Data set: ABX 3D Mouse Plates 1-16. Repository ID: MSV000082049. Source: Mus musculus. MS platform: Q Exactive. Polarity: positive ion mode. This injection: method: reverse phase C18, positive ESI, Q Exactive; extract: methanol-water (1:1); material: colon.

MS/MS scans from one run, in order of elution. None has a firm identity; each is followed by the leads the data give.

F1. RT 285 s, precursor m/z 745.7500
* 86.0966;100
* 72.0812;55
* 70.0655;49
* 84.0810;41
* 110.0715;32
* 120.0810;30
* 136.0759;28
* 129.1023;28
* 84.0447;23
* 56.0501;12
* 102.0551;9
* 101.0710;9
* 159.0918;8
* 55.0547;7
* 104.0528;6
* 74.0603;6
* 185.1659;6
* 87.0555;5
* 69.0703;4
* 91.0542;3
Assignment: Fragments with one fitting formula: 159.0918 C10H11N2+, 136.0759 C8H10NO+, 129.1023 C6H13N2O+, 120.0810 C8H10N+, 110.0715 C5H8N3+, 102.0551 C4H8NO2+, 101.0710 C4H9N2O+, 87.0555 C3H7N2O+, 86.0966 C5H12N+, 84.0810 C5H10N+, 84.0447 C4H6NO+, 74.0603 C3H8NO+, 72.0812 C4H10N+, 70.0655 C4H8N+, 56.0501 C3H6N+, 55.0547 C4H7+. Formula: undetermined. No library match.

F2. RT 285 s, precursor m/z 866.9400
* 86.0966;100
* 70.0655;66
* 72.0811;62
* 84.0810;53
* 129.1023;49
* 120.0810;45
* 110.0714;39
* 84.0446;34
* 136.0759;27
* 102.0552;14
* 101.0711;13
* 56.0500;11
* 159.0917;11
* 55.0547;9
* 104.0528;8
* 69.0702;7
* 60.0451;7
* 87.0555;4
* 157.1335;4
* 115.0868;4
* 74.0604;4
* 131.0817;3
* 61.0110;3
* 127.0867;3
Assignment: Fragments with one fitting formula: 159.0917 C10H11N2+, 136.0759 C8H10NO+, 129.1023 C6H13N2O+, 120.0810 C8H10N+, 110.0714 C5H8N3+, 102.0552 C4H8NO2+, 101.0711 C4H9N2O+, 86.0966 C5H12N+, 84.0810 C5H10N+, 84.0446 C4H6NO+, 72.0811 C4H10N+, 70.0655 C4H8N+, 69.0702 C5H9+, 60.0451 C2H6NO+, 56.0500 C3H6N+, 55.0547 C4H7+. Formula: undetermined. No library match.

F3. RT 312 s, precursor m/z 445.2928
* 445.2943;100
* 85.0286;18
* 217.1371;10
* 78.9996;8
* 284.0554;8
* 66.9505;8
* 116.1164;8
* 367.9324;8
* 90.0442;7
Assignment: Composition C25H42NaO5+; not identified further. This ion alone may not settle the call.

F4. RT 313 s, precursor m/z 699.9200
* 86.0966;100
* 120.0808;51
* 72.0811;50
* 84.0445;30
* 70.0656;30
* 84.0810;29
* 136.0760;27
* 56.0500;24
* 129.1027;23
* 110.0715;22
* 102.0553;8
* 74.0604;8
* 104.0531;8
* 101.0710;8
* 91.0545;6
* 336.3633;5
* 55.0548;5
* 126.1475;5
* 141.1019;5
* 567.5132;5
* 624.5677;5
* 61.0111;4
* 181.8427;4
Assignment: Fragments with one fitting formula: 136.0760 C8H10NO+, 129.1027 C6H13N2O+, 120.0808 C8H10N+, 110.0715 C5H8N3+, 102.0553 C4H8NO2+, 101.0710 C4H9N2O+, 91.0545 C7H7+, 86.0966 C5H12N+, 84.0810 C5H10N+, 84.0445 C4H6NO+, 74.0604 C3H8NO+, 72.0811 C4H10N+, 70.0656 C4H8N+, 56.0500 C3H6N+, 55.0548 C4H7+. Formula: undetermined. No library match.

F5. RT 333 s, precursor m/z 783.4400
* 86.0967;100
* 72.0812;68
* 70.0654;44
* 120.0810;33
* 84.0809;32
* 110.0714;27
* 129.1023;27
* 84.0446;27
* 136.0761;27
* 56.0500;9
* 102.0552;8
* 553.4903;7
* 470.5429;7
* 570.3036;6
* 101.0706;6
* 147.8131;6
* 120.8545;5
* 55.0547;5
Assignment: Fragments with one fitting formula: 136.0761 C8H10NO+, 129.1023 C6H13N2O+, 120.0810 C8H10N+, 110.0714 C5H8N3+, 102.0552 C4H8NO2+, 101.0706 C4H9N2O+, 86.0967 C5H12N+, 84.0809 C5H10N+, 84.0446 C4H6NO+, 72.0812 C4H10N+, 70.0654 C4H8N+, 56.0500 C3H6N+. Formula: undetermined. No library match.

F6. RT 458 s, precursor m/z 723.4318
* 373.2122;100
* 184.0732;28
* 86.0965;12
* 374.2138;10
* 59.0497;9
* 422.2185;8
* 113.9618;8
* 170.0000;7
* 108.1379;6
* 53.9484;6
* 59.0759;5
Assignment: Fragments with one fitting formula: 86.0965 C5H12N+, 59.0497 C3H7O+. Formula: undetermined. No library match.

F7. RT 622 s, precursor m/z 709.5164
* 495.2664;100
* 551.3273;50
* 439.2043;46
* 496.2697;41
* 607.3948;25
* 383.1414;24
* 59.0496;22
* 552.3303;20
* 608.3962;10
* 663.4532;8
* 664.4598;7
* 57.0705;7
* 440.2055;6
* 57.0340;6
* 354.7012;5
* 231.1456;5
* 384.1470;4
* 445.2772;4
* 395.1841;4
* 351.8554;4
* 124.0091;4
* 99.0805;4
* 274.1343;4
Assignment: Fragments with one fitting formula: 59.0496 C3H7O+, 57.0705 C4H9+, 57.0340 C3H5O+. Formula: undetermined. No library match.
